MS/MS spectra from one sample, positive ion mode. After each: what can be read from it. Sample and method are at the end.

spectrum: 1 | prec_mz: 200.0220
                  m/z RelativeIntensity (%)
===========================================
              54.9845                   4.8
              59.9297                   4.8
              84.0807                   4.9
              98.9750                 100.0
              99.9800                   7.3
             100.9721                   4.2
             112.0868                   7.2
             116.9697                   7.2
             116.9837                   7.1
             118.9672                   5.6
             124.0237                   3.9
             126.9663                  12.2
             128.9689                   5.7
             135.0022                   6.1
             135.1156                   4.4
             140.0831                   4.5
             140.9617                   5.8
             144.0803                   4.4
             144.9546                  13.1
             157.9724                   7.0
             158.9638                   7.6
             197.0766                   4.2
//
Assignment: Likely inorganic or metal-containing ion. Observed at 1.5 min.

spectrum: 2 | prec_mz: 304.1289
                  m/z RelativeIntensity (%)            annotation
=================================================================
              72.0848                   4.5
              86.0973                   4.7
             110.0685                   4.0
             116.0344                  10.3 C4H6NO3+ (C11H12N2O lost)
             116.9257                   4.5
             120.0809                   4.9 C8H10N+ (C7H8N2O4 lost)
             121.9200                   7.6
             122.0732                   4.2
             131.9473                   4.8
             136.9317                   4.0
             139.9474                   4.9
             141.9751                   6.4
             142.9523                   4.7
             143.0445                   4.0
             144.0499                   4.2
             144.0810                 100.0 C10H10N+ (C5H8N2O4 lost)
             154.0636                  16.0
             156.0810                  16.6 C11H10N+ (C4H8N2O4 lost)
             157.0896                   7.7
             165.0137                   5.0
             166.1136                   5.3
             170.0603                   7.7 C11H8NO+ (C4H10N2O3 lost)
             173.1071                   7.1 C11H13N2+ (C4H5NO4 lost)
             182.0593                   7.2 C12H8NO+ (C3H10N2O3 lost)
             197.0678                   4.2
             199.0883                   7.8
             211.1364                   4.1
             287.1091                   4.7
//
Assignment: Tentative composition C15H18N3O4+. Observed at 1.7 min.
Chance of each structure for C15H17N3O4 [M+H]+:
- N-[(2-methyl-1H-indol-1-yl)acetyl]glycylglycine, Cc1cc2ccccc2n1CC(=O)NCC(=O)NCC(=O)O, p=16%
- N-[(4-methyl-1H-indol-1-yl)acetyl]glycylglycine, Cc1cccc2c1ccn2CC(=O)NCC(=O)NCC(=O)O, p=10%
- other, p=74%

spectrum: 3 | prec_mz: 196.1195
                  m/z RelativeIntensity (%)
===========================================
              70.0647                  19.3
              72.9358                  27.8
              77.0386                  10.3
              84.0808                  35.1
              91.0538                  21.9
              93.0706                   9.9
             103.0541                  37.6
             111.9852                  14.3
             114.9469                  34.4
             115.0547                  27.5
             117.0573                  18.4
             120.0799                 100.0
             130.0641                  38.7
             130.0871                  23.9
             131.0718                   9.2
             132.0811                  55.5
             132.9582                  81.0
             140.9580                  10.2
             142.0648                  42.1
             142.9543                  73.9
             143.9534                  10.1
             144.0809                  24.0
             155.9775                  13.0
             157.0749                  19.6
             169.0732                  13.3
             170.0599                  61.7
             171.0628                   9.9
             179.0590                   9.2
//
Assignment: Small ions: 120.0799 C8H10N+. Commonly read as 120.0799 (phenylalanine immonium), though other structures fit. Observed at 1.8 min.

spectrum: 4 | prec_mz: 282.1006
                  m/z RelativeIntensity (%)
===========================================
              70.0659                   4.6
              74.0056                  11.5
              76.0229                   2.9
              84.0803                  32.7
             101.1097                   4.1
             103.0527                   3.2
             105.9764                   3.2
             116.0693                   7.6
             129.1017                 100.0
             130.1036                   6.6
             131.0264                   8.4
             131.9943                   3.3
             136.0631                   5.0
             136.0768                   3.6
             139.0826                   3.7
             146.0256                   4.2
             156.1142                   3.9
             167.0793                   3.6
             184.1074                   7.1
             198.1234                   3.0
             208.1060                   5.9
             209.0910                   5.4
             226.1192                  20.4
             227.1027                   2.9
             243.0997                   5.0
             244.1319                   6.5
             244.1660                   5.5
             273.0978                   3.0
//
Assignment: Small ions: 84.0803 C5H10N+. Commonly read as 84.0803 (lysine or pipecolate immonium), though other structures fit. Observed at 1.9 min.

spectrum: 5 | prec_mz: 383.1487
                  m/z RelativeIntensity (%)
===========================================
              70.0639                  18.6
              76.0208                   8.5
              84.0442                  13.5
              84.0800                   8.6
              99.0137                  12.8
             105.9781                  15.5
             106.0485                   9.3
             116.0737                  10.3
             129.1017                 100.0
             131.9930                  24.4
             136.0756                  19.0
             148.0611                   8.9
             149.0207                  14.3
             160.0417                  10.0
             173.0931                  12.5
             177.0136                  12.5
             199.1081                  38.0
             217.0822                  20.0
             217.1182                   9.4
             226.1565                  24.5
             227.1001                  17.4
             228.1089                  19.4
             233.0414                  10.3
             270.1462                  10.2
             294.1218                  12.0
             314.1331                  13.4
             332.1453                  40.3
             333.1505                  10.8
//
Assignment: Small ions: 136.0756 C8H10NO+, 84.0800 C5H10N+, 84.0442 C4H6NO+. Commonly read as 136.0756 (tyrosine immonium), though other structures fit. Observed at 1.9 min.

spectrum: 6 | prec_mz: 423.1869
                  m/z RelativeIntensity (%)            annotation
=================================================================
              74.0604                   3.3
              77.0421                   2.3
              84.0441                   2.2
              86.0951                   3.4
             101.0717                   2.5
             110.0701                   2.9
             120.0808                 100.0             C8H10N+
             121.0833                   7.3
             130.0472                   6.4
             131.0501                   6.0
             136.0758                   8.5            C8H10NO+
             141.1041                   2.9
             148.0603                   6.1           C5H10NO4+
             165.1020                  44.9           C9H13N2O+
             166.1042                   4.5
             171.0781                   4.7
             186.0920                   7.8
             187.0930                   3.1
             213.0861                   2.5
             231.1124                   2.8
             241.0831                  15.1        C13H11N3O2+•
             242.0830                   9.2
             254.1587                   3.3
             258.1093                  37.9
             259.0933                  11.6 C10H15N2O6+ (C9H12N2O lost)
             276.1323                  11.5 C14H18N3O3+ (C5H9NO4 lost)
             288.0866                   2.8
             290.1407                   3.1
//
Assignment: [M+H]+ of C19H26N4O7; a weak lead is Phe-Gln-Glu, NC(=O)CCC(NC(=O)C(N)Cc1ccccc1)C(=O)NC(CCC(=O)O)C(=O)O or something close to it. Likely class: Polypeptides. Observed at 1.9 min.
Chance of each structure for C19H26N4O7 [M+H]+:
- Phe-Gln-Glu, NC(=O)CCC(NC(=O)C(N)Cc1ccccc1)C(=O)NC(CCC(=O)O)C(=O)O, p=68%
- other, p=32%

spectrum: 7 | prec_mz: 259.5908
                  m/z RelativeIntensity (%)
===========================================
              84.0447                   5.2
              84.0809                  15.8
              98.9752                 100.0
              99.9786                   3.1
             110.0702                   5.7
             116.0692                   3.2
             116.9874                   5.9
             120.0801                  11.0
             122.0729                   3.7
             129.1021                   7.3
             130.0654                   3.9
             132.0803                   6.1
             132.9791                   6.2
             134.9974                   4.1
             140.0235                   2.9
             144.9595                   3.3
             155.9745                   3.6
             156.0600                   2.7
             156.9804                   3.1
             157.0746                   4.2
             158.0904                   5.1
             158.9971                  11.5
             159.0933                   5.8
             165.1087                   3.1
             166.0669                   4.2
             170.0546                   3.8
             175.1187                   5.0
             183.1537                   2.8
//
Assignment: No confident match or formula. Observed at 1.9 min.

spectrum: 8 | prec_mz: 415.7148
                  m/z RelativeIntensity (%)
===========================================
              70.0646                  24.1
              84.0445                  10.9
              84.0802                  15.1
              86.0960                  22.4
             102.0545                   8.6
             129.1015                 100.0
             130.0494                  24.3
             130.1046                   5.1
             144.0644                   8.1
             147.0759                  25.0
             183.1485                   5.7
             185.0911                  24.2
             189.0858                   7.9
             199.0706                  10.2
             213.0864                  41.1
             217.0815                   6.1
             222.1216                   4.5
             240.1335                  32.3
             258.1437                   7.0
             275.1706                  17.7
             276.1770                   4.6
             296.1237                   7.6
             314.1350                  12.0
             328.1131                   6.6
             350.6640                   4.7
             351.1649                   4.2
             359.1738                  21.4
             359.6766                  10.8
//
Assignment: Small ions: 147.0759 C5H11N2O3+, 144.0644 C6H10NO3+, 130.0494 C5H8NO3+, 102.0545 C4H8NO2+, 86.0960 C5H12N+, 84.0802 C5H10N+, 84.0445 C4H6NO+, 70.0646 C4H8N+. Commonly read as 86.0960 (leucine or isoleucine immonium), 84.0802 (lysine or pipecolate immonium), 70.0646 (proline immonium), though other structures fit. Observed at 2.0 min.

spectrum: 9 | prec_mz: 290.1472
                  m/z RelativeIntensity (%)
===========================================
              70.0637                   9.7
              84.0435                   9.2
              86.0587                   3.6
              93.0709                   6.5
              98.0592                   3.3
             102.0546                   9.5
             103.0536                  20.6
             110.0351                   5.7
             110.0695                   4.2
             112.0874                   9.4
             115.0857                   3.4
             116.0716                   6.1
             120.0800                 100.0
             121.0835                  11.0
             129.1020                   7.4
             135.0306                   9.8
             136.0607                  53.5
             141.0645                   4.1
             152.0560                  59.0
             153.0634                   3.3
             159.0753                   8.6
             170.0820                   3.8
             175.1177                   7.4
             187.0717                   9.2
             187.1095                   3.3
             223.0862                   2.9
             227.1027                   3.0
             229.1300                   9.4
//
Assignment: Small ions: 159.0753 C6H11N2O3+, 129.1020 C6H13N2O+, 120.0800 C8H10N+, 103.0536 C8H7+, 102.0546 C4H8NO2+, 84.0435 C4H6NO+. Commonly read as 120.0800 (phenylalanine immonium), though other structures fit. Observed at 2.0 min.

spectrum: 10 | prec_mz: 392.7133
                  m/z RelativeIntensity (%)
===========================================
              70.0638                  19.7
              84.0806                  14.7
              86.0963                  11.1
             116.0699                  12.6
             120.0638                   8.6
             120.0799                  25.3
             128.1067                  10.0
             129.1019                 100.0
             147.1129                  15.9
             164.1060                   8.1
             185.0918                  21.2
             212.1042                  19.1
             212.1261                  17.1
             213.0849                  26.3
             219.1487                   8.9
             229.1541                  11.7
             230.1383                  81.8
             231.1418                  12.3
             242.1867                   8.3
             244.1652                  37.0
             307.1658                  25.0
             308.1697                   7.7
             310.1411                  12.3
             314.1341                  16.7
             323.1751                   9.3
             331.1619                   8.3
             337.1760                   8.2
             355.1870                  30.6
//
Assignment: Small ions: 120.0799 C8H10N+, 116.0699 C5H10NO2+, 86.0963 C5H12N+, 84.0806 C5H10N+. Commonly read as 120.0799 (phenylalanine immonium), though other structures fit. Observed at 2.0 min.

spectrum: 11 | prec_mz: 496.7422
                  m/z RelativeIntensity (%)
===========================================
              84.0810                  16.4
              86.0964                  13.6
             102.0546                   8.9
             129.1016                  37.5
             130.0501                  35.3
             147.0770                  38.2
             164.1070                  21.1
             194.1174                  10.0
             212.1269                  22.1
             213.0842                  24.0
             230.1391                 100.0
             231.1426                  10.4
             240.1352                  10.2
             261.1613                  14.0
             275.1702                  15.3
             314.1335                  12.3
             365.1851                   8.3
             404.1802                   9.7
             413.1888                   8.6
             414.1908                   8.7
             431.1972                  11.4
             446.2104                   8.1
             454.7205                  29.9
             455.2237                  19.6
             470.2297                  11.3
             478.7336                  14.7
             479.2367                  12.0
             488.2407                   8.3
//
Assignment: Mass differences fit H2O to 478.7336. Small ions: 164.1070 C10H14NO+, 130.0501 C5H8NO3+, 102.0546 C4H8NO2+, 86.0964 C5H12N+, 84.0810 C5H10N+. Commonly read as 84.0810 (lysine or pipecolate immonium), though other structures fit. Observed at 2.0 min.

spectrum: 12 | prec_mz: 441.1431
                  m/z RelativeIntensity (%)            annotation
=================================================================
              85.0285                   8.1             C4H5O2+
              92.0489                  16.5              C6H6N+
              97.0298                   5.8
             108.0442                  55.2             C6H6NO+
             109.0493                   6.8
             120.0805                   6.0             C8H10N+
             122.0611                   6.9
             122.0708                   6.4             C6H8N3+
             124.0873                  53.1            C6H10N3+
             125.0904                   7.1
             127.0403                   6.6
             136.0770                   9.8
             145.0487                  16.7             C6H9O4+
             148.0786                   5.9           C6H14NOS+
             156.0106                  25.1           C6H6NO2S+
             186.0327                 100.0
             187.0355                  19.0
             204.0422                  22.5
             213.1212                   9.4
             215.1363                   6.1
             231.0963                  10.3          C9H15N2O5+
             254.1028                  38.7 C12H16NO5+ (C6H9N3O2S lost)
             255.1246                   6.6
             270.0980                  10.0
             279.0925                   8.1 C8H15N4O7+ (C10H10S lost)
             318.0641                  14.7 C12H16NO7S+ (C6H9N3 lost)
             321.1031                  13.2        C16H19NO4S+•
             441.1422                  96.1           precursor
//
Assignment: [M+H]+ of C18H24N4O7S, probably Cc1cc(C)nc(NS(=O)(=O)c2ccc(NC3OC(CO)C(O)C(O)C3O)cc2)n1. Observed at 2.1 min.
Chance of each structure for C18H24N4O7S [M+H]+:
- Cc1cc(C)nc(NS(=O)(=O)c2ccc(NC3OC(CO)C(O)C(O)C3O)cc2)n1, p=75%
- other, p=25%

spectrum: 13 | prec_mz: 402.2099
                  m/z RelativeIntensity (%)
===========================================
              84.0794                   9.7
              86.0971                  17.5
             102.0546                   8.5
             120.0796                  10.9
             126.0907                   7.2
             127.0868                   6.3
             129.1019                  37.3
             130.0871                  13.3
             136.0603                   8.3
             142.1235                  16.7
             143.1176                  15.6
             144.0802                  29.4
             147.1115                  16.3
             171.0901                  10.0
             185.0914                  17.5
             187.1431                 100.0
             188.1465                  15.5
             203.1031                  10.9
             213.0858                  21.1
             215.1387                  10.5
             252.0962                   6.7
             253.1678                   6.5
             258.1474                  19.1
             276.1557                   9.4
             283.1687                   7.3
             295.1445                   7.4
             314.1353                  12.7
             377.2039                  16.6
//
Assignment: Small ions: 147.1115 C6H15N2O2+, 144.0802 C10H10N+, 143.1176 C7H15N2O+, 127.0868 C6H11N2O+, 120.0796 C8H10N+, 102.0546 C4H8NO2+, 86.0971 C5H12N+. Commonly read as 86.0971 (leucine or isoleucine immonium), though other structures fit. Observed at 2.1 min.

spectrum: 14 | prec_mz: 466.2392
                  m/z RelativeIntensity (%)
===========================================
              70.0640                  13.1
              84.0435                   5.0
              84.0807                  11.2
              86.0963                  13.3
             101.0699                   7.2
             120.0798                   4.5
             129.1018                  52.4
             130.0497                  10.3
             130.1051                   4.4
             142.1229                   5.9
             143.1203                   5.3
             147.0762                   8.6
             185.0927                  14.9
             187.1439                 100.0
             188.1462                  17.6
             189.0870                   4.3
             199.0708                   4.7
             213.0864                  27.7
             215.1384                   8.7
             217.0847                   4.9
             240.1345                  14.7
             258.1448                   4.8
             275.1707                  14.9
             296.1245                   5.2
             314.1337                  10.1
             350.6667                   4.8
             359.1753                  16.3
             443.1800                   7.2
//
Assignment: Small ions: 147.0762 C5H11N2O3+, 142.1229 C8H16NO+, 130.0497 C5H8NO3+, 101.0699 C4H9N2O+, 86.0963 C5H12N+, 84.0807 C5H10N+, 84.0435 C4H6NO+, 70.0640 C4H8N+. Observed at 2.1 min.

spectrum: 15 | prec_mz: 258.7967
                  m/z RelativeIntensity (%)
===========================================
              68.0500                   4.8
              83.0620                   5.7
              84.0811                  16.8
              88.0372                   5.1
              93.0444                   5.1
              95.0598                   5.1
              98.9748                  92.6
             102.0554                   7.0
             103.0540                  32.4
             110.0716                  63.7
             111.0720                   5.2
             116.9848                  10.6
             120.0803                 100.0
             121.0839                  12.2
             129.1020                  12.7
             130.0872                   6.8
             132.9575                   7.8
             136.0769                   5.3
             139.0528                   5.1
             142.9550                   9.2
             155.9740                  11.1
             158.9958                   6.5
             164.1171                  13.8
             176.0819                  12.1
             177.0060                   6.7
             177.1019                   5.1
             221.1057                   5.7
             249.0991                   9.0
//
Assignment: Unknown. Observed at 2.1 min.

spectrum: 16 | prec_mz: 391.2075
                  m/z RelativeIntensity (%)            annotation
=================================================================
              70.0659                  10.8              C4H8N+
              72.0798                   6.8             C4H10N+
              84.0798                   7.9             C5H10N+
              86.0955                  20.2             C5H12N+
             102.0544                   7.3            C4H8NO2+
             116.0699                  21.1           C5H10NO2+
             120.0803                 100.0             C8H10N+
             129.1030                  21.2
             130.0506                   7.0
             130.0845                  12.4
             147.1129                  26.2          C6H15N2O2+
             148.0597                  10.2           C5H10NO4+
             164.1063                  18.0           C10H14NO+
             184.0950                   6.4
             212.1278                  22.1 C11H18NO3+ (C6H13NO5 lost)
             219.1483                  33.5
             223.0850                  16.8
             226.1544                   6.6
             230.1384                  75.5 C11H20NO4+ (C6H11NO4 lost)
             242.1030                   7.4 C11H16NO5+ (C6H15NO3 lost)
             244.1651                  33.9
             245.1646                   7.9 C15H21N2O+ (C2H10O7 lost)
             248.1510                  10.3        C14H20N2O2+•
             307.1659                  28.3 C16H23N2O4+ (CH8O4 lost)
             308.1685                  10.4
             337.1778                   6.6
             355.1866                  29.5 C17H27N2O6+ (2 H2O lost)
             373.1987                   8.8
//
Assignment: C17H31N2O8+; most likely C17H30N2O8 as [M+H]+. No structure assigned. A better scan would help confirm this. Observed at 2.1 min.

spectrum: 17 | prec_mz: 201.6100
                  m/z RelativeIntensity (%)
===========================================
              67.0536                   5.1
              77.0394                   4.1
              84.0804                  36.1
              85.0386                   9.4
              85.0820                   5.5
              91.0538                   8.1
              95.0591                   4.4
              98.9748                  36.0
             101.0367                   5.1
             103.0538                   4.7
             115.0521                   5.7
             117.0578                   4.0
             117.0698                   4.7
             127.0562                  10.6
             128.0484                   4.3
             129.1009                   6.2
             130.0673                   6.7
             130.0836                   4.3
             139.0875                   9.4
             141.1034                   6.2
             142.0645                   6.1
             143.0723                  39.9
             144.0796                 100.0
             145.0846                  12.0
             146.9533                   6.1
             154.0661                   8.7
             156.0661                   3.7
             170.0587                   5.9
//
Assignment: Unknown. Observed at 2.2 min.

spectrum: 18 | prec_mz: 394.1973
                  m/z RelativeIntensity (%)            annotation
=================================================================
              72.0811                   4.1             C4H10N+
              86.0958                   3.8
             120.0808                 100.0             C8H10N+
             121.0844                   7.9
             129.1017                   4.1           C6H13N2O+
             130.0861                   2.4
             147.1120                   2.6
             148.0604                   8.1           C5H10NO4+
             219.1487                  40.8 C13H19N2O+ (C6H9NO5 lost)
             220.1512                   4.6
             223.0863                   4.5
             247.1281                  13.0 C10H19N2O5+ (C9H9NO lost)
//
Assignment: [M+H]+ of C19H27N3O6; a weak lead is Val-Phe-Glu, CC(C)C(N)C(=O)NC(Cc1ccccc1)C(=O)NC(CCC(=O)O)C(=O)O or something close to it. Observed at 2.2 min.
Chance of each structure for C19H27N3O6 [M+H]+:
- Val-Phe-Glu, CC(C)C(N)C(=O)NC(Cc1ccccc1)C(=O)NC(CCC(=O)O)C(=O)O, p=65%
- Phe-Val-Glu, CC(C)C(NC(=O)C(N)Cc1ccccc1)C(=O)NC(CCC(=O)O)C(=O)O, p=4%
- other, p=31%

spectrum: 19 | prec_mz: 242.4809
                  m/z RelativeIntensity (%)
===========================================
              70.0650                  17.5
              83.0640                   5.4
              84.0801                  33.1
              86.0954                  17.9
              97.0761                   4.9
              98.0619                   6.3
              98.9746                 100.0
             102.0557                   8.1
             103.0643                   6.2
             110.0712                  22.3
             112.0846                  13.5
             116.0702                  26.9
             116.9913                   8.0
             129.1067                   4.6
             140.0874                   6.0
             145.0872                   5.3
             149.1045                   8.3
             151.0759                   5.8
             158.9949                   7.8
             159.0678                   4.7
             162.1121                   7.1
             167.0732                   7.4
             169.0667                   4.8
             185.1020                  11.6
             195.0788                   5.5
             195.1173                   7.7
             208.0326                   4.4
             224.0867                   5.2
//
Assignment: No confident match or formula. Observed at 2.2 min.

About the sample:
Sample origin: Pseudomonas aeruginosa
MS platform: impact
Study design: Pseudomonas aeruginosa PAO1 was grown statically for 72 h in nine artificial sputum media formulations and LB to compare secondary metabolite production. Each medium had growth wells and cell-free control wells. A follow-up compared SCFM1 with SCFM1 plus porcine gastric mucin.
Strain: PAO1
Time: 72 h
Porcine gastric mucin % w/v: 1
Setting: static 24-well plate, 37 C
Medium: ASMDM artificial sputum medium
Study: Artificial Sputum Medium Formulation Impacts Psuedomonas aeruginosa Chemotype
